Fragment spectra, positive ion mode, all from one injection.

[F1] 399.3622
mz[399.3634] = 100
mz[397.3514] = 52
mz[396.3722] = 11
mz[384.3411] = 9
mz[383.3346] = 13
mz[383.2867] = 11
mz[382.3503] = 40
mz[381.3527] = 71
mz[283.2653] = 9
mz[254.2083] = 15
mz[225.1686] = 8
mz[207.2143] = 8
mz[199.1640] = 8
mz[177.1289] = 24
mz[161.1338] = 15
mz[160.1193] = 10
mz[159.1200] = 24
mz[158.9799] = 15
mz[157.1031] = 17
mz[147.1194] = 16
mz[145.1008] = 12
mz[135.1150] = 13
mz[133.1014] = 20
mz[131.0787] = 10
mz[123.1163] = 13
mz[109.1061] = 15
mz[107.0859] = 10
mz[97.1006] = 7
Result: Ion formula C28H47O+; adduct and structure open. tR 487 s.

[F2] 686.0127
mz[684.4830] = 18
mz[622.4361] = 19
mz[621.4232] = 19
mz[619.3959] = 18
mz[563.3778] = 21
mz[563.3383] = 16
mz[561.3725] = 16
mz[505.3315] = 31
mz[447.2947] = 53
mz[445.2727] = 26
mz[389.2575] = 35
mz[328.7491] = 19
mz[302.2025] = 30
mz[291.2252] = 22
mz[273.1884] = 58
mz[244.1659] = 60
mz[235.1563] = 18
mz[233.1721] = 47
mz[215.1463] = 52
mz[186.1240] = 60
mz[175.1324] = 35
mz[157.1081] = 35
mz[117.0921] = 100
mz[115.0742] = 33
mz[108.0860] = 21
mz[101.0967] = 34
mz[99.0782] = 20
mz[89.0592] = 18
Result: By mass alone: 101.0967 C6H13O+, 89.0592 C4H9O2+. No confident formula. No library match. tR 486 s.

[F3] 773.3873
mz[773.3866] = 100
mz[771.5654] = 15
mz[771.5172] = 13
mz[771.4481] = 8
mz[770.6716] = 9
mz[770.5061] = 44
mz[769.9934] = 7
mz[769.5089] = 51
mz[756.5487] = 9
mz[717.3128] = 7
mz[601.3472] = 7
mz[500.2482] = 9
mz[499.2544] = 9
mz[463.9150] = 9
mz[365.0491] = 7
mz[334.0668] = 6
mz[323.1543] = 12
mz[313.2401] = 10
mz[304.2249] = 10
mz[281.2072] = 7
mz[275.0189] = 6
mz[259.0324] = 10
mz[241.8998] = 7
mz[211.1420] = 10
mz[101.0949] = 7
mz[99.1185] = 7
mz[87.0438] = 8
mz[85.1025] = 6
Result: By mass alone: 87.0438 C4H7O2+. No confident formula. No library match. tR 476 s.

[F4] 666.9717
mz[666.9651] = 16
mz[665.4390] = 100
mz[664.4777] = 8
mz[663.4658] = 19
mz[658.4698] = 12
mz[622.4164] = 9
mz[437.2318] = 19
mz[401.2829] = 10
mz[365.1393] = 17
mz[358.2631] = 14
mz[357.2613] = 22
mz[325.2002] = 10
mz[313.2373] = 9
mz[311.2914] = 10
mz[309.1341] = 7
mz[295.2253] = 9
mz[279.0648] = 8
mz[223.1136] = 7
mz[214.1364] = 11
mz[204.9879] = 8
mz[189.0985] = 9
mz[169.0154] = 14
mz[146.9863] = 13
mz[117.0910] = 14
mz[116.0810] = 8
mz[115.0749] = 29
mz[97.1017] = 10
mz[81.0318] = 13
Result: By mass alone: 117.0910 C6H13O2+, 97.1017 C7H13+. No confident formula. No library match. tR 478 s.

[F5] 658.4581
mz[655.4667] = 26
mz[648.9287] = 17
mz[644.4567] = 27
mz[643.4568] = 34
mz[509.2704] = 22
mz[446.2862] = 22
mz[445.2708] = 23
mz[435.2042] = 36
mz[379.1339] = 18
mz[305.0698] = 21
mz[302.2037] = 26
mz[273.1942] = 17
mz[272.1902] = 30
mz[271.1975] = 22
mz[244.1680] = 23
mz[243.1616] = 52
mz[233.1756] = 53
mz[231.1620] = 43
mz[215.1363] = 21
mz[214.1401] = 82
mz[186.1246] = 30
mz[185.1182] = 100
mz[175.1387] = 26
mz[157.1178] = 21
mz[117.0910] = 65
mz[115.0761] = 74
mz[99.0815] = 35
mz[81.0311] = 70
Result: By mass alone: 117.0910 C6H13O2+, 115.0761 C6H11O2+. No confident formula. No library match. tR 477 s.

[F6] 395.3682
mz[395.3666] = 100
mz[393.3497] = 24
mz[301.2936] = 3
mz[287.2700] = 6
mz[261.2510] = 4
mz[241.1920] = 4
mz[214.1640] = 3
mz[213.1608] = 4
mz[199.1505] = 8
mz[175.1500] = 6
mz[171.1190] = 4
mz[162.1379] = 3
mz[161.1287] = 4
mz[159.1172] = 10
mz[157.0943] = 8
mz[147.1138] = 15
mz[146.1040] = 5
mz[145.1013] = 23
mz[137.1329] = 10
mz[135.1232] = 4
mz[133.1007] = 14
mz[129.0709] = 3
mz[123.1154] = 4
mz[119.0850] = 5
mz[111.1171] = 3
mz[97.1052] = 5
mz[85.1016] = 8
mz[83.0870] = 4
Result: Best ion formula, uncertain: C29H47+. tR 472 s.

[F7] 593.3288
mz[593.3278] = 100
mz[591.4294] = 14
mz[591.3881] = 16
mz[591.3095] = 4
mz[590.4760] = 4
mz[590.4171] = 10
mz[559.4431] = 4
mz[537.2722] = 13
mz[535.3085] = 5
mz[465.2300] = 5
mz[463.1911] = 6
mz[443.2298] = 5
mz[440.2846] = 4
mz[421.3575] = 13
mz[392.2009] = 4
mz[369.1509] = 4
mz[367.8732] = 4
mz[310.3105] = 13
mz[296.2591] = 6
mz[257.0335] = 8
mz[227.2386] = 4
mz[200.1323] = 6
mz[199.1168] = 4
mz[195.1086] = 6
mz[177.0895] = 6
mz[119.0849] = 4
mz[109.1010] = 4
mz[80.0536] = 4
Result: By mass alone: 119.0849 C9H11+, 109.1010 C8H13+. No confident formula. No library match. tR 476 s.

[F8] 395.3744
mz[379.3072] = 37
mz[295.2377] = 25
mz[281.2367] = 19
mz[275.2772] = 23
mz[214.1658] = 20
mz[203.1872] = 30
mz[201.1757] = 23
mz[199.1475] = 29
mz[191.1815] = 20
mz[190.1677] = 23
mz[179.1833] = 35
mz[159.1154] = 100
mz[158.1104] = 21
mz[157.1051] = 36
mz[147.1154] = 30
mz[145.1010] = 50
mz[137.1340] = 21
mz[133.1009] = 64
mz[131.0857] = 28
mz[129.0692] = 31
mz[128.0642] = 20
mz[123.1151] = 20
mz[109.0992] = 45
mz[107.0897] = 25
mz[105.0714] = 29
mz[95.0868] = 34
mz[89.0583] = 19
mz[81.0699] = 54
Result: By mass alone: 145.1010 C11H13+, 133.1009 C10H13+, 131.0857 C10H11+, 129.0692 C10H9+, 81.0699 C6H9+. No confident formula. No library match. tR 487 s.

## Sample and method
Organism or sample type: Homo sapiens
Mass spectrometer: maXis
Preparation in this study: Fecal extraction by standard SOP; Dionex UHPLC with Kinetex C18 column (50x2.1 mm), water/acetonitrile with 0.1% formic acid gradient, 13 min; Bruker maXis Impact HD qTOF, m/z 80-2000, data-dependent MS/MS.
Sample metadata: material: feces
Title: Danone fermentation study
Keywords: fecal, fermentation, fermented foods
